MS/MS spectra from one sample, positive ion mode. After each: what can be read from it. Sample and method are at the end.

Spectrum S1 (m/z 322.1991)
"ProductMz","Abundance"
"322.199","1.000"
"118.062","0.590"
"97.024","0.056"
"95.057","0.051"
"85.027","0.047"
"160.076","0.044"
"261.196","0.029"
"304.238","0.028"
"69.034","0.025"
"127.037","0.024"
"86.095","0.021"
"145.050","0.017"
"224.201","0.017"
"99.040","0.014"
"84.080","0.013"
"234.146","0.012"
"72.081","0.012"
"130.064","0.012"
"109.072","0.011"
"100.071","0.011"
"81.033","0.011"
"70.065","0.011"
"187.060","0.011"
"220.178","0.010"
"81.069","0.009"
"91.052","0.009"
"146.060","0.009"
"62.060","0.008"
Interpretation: C16H29NNaO4+; most likely C16H29NO4 as [M+Na]+. No structure assigned. Another ion of the same compound would help confirm this. (p = 0.77). tR 604 s.
Fragment ions: m/z 322.199 C16H29NNaO4+ precursor; m/z 160.076 C10H10NO+; m/z 118.062 C6H9NNa+; m/z 85.027 C4H5O2+; m/z 69.034 C4H5O+

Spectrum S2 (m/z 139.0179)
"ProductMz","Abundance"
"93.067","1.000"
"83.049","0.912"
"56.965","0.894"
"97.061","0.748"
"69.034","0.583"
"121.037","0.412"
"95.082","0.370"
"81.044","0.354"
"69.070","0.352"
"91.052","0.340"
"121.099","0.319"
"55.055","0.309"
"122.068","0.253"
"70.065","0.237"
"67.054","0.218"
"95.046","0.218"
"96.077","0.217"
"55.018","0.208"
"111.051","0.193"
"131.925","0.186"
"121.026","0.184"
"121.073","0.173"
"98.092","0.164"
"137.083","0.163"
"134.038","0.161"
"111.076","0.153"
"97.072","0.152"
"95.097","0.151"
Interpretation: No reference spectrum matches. No confident formula. tR 588 s.

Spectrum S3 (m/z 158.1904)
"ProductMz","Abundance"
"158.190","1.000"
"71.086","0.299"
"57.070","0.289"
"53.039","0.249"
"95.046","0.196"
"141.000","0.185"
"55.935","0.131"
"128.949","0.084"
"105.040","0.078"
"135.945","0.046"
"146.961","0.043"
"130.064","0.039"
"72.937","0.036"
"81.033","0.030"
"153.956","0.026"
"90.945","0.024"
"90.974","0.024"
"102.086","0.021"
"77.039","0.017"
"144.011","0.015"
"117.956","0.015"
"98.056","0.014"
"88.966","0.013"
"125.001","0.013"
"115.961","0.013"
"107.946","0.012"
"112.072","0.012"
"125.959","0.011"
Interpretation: Composition C10H24N+; not identified further. tR 587 s.

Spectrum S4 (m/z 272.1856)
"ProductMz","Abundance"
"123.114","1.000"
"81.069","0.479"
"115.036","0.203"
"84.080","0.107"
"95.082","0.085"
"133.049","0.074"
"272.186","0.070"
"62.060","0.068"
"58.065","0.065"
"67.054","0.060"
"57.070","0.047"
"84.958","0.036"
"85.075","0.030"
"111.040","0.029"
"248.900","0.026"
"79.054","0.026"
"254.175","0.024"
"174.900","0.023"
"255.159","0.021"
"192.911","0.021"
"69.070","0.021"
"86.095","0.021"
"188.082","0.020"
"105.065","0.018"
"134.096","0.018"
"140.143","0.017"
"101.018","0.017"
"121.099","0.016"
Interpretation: Tentative composition C14H26NO4+. This spectrum alone may not be enough to confirm it. Some main peaks are unassigned, so the spectrum may be mixed. tR 586 s.

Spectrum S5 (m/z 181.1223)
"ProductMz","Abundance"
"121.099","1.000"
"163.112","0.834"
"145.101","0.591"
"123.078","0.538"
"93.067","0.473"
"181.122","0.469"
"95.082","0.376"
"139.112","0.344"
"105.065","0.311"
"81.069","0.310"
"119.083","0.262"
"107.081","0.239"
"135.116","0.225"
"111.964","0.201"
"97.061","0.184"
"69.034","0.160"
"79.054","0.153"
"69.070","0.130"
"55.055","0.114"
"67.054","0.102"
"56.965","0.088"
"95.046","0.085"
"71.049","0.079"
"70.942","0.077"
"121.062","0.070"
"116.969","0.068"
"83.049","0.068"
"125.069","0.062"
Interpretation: Composition C11H17O2+; not identified further. A better scan would help confirm this. tR 607 s.

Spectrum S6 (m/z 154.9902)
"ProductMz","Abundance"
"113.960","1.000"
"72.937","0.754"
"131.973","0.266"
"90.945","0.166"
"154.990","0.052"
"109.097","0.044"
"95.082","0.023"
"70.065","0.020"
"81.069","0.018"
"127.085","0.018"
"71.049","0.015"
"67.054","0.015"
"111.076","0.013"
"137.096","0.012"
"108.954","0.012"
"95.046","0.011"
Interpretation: Reads as inorganic or metal-containing ion. (p = 0.80). tR 595 s.

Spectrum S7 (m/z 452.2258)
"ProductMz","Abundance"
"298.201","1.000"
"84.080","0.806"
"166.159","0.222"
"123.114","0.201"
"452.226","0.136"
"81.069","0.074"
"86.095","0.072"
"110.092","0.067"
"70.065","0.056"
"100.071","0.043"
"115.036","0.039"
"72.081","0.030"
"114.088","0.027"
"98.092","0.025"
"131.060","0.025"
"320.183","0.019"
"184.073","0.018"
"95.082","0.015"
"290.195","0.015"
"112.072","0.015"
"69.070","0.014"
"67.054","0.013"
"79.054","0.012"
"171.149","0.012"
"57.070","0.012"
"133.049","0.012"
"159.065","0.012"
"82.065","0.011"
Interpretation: Tentative composition C21H35NNaO8+. (p = 0.78). tR 578 s.
Fragment ions: m/z 452.226 C21H35NNaO8+ precursor; m/z 166.159 C11H20N+; m/z 86.095 C5H12N+; m/z 84.080 C5H10N+; m/z 81.069 C6H9+; m/z 70.065 C4H8N+

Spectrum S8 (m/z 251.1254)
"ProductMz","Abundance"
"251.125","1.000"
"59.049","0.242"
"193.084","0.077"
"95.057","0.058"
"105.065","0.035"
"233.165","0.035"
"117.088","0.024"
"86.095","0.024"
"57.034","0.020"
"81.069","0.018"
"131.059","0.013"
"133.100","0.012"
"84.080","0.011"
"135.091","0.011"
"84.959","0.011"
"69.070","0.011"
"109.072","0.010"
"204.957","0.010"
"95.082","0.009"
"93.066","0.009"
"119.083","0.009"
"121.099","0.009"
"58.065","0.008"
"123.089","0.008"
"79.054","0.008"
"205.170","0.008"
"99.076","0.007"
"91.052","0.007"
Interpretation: C12H20NaO4+; most likely C12H20O4 as [M+Na]+. No structure assigned. Another ion of the same compound would help confirm this. (p = 0.76). tR 589 s.
Fragment ions: m/z 251.125 C12H20NaO4+ precursor; m/z 193.084 C9H14NaO3+ (loss of C3H6O); m/z 133.100 C10H13+; m/z 81.069 C6H9+; m/z 69.070 C5H9+; m/z 59.049 C3H7O+; m/z 57.034 C3H5O+

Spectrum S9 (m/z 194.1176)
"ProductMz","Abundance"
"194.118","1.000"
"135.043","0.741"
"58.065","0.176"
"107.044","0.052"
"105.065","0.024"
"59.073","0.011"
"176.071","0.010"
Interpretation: Tentatively (4-carboxyphenyl)methyl-trimethylazanium, C[N+](C)(C)Cc1ccc(C(=O)O)cc1 (C11H16NO2, [M]+). (p = 0.58). tR 605 s.
Fragment ions: m/z 194.118 C11H16NO2+ precursor; m/z 135.043 C8H7O2+ (loss of C3H9N); m/z 58.065 C3H8N+
Candidates for C11H16NO2 [M]+, with the chance of each: (4-carboxyphenyl)methyl-trimethylazanium, C[N+](C)(C)Cc1ccc(C(=O)O)cc1: 58%; (3-carboxyphenyl)methyl-trimethylazanium, C[N+](C)(C)Cc1cccc(C(=O)O)c1: 6%; other: 36%

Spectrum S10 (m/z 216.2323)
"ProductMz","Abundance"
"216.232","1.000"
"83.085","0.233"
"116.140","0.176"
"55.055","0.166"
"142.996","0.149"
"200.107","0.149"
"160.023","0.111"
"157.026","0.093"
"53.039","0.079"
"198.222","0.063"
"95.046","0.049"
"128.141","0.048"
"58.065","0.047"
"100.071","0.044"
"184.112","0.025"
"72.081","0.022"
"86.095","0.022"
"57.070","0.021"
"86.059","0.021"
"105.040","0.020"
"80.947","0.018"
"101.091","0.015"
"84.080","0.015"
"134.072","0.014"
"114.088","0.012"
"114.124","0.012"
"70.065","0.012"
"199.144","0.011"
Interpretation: C13H30NO+; most likely C13H29NO as [M+H]+. No structure assigned. tR 594 s.

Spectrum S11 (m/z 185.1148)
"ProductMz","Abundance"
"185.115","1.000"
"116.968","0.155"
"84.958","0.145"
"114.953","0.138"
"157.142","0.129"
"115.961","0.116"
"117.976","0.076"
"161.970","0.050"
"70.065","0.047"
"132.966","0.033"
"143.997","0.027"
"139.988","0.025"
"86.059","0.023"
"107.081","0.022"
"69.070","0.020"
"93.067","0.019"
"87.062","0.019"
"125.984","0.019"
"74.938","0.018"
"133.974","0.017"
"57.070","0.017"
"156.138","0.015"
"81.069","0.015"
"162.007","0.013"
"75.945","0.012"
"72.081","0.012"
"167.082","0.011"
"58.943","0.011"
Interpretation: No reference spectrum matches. No confident formula. Fragments with one fitting formula: 81.069 C6H9+. tR 605 s.

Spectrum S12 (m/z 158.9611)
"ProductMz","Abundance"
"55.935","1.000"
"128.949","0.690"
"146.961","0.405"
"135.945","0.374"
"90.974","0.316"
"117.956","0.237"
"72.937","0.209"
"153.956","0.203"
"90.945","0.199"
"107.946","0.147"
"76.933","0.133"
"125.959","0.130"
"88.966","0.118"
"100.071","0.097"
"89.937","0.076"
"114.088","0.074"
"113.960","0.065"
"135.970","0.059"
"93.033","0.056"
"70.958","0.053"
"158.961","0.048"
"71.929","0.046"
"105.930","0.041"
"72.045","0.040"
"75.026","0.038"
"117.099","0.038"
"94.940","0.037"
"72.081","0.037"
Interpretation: Reads as inorganic or metal-containing ion. (p = 0.80). tR 589 s.

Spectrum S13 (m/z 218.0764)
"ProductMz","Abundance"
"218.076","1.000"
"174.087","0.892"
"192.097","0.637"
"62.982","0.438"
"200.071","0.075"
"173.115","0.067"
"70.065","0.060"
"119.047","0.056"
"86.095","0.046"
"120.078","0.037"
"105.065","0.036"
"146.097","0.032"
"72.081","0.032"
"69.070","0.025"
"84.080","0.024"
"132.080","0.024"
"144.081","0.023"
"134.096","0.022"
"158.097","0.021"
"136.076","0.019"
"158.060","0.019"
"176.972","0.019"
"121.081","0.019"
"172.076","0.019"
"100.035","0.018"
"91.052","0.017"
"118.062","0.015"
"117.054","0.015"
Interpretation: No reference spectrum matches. No confident formula. Losses from the precursor: CO2 to 174.087. Fragments with one fitting formula: 174.087 C6H12N3O3+. tR 581 s.

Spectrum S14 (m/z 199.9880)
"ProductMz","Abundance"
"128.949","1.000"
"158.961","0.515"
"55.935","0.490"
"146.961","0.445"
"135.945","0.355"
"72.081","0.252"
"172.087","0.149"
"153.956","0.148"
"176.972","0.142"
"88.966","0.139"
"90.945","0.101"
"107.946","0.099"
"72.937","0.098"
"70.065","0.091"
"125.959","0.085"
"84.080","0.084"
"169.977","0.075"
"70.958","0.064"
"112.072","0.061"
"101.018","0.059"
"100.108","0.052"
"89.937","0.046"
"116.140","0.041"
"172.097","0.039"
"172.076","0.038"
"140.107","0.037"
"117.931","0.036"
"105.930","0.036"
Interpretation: Reads as inorganic or metal-containing ion. (p = 0.80). tR 592 s.

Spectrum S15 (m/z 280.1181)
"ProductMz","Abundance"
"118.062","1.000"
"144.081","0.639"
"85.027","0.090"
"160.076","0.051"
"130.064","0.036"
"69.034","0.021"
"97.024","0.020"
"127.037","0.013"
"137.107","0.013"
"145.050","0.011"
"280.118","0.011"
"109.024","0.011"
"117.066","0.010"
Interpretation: Tentatively iglu#1, OCC1OC(n2ccc3ccccc32)C(O)C(O)C1O (C14H17NO5, [M+H]+). (p = 0.51). tR 596 s.
Fragment ions: m/z 280.118 C14H18NO5+ precursor; m/z 160.076 C10H10NO+; m/z 144.081 C10H10N+; m/z 85.027 C4H5O2+
Candidates for C14H17NO5 [M+H]+, with the chance of each: iglu#1, OCC1OC(n2ccc3ccccc32)C(O)C(O)C1O: 51%; other: 49%

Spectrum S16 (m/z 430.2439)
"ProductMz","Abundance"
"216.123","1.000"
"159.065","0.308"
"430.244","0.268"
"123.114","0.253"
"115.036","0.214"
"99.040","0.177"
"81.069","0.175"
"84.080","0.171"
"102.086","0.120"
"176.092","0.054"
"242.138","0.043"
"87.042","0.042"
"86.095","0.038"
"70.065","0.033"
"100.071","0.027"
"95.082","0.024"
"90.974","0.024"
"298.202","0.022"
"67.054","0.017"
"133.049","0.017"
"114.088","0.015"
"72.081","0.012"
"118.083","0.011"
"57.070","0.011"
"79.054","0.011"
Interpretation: C21H36NO8+; most likely C21H35NO8 as [M+H]+. No structure assigned. Another ion of the same compound would help confirm this. (p = 0.73). tR 580 s.
Fragment ions: m/z 430.244 C21H36NO8+ precursor; m/z 242.138 C12H20NO4+; m/z 216.123 C10H18NO4+; m/z 176.092 C7H14NO4+; m/z 159.065 C7H11O4+; m/z 84.080 C5H10N+; m/z 81.069 C6H9+

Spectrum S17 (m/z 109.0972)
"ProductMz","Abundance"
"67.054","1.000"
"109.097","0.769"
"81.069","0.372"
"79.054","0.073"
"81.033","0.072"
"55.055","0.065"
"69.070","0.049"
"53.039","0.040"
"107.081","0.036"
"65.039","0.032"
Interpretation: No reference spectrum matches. No confident formula. tR 582 s.

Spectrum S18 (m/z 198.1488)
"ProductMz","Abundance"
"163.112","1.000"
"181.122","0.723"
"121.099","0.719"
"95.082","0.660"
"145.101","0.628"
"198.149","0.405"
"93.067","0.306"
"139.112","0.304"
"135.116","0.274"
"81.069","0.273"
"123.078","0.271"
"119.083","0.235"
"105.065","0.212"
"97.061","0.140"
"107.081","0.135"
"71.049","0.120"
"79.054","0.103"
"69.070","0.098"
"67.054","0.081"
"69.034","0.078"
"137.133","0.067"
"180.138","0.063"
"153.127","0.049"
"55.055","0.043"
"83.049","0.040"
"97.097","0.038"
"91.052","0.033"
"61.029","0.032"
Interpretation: Tentative composition C11H20NO2+. (p = 0.90). tR 603 s.
Fragment ions: m/z 198.149 C11H20NO2+ precursor; m/z 181.122 C11H17O2+ (loss of NH3); m/z 180.138 C11H18NO+ (loss of H2O); m/z 163.112 C11H15O+ (loss of H2O + NH3); m/z 153.127 C10H17O+ (loss of CH3NO); m/z 145.101 C11H13+ (loss of 2 H2O + NH3); m/z 139.112 C9H15O+ (loss of C2H5NO); m/z 137.133 C10H17+ (loss of CH3NO2); m/z 135.116 C10H15+ (loss of CH5NO2); m/z 81.069 C6H9+; m/z 79.054 C6H7+; m/z 71.049 C4H7O+; m/z 69.070 C5H9+; m/z 69.034 C4H5O+; m/z 67.054 C5H7+; m/z 55.055 C4H7+

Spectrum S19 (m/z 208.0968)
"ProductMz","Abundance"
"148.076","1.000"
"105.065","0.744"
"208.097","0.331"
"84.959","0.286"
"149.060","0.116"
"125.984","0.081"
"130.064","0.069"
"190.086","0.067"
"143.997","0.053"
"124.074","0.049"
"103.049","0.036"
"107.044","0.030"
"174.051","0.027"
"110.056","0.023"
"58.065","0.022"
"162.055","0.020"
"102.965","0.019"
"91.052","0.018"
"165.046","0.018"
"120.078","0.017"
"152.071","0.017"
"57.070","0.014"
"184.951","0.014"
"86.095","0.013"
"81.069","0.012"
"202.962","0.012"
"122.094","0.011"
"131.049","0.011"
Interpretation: C11H14NO3+; most likely C11H13NO3 as [M+H]+. No structure assigned. (p = 0.72). tR 601 s.
Fragment ions: m/z 208.097 C11H14NO3+ precursor; m/z 190.086 C11H12NO2+ (loss of H2O); m/z 149.060 C9H9O2+ (loss of C2H5NO); m/z 148.076 C9H10NO+ (loss of C2H4O2); m/z 130.064 C9H8N+ (loss of C2H6O3)

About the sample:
Organism or sample type: Caenorhabditis elegans
Mass spectrometer: Q Exactive HF
Sample: material: spent medium (exo-metabolome); genotype: cest-33 mutant; method: positive ion mode
Dataset: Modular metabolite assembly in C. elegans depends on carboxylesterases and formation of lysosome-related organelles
